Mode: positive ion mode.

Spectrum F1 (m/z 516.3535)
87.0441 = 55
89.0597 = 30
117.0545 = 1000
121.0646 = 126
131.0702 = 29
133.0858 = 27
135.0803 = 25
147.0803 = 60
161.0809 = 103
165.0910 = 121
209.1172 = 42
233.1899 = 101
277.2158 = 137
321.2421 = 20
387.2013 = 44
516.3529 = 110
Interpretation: Small ions: 161.0809 C7H13O4+, 147.0803 C10H11O+, 121.0646 C8H9O+, 117.0545 C5H9O3+, 87.0441 C4H7O2+. Elutes at 10.7 min.

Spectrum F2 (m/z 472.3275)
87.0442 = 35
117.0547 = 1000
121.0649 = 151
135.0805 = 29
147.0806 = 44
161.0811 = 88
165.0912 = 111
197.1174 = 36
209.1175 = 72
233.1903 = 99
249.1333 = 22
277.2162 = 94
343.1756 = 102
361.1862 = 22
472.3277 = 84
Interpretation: Small ions: 165.0912 C10H13O2+, 161.0811 C7H13O4+, 121.0649 C8H9O+, 117.0547 C5H9O3+. Elutes at 10.7 min.

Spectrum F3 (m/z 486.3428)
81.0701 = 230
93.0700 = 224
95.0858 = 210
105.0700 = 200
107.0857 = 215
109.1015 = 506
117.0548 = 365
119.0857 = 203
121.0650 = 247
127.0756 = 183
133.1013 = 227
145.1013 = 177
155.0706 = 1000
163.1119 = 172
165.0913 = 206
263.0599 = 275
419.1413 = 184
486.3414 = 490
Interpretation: Small ions: 165.0913 C10H13O2+, 163.1119 C11H15O+, 155.0706 C8H11O3+, 145.1013 C11H13+, 133.1013 C10H13+, 127.0756 C7H11O2+, 121.0650 C8H9O+, 119.0857 C9H11+, 117.0548 C5H9O3+, 109.1015 C8H13+, 107.0857 C8H11+, 105.0700 C8H9+, 95.0858 C7H11+, 93.0700 C7H9+, 81.0701 C6H9+. Elutes at 10.8 min.

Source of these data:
Source given for the study: environmental samples
MS platform: Q Exactive
Preparation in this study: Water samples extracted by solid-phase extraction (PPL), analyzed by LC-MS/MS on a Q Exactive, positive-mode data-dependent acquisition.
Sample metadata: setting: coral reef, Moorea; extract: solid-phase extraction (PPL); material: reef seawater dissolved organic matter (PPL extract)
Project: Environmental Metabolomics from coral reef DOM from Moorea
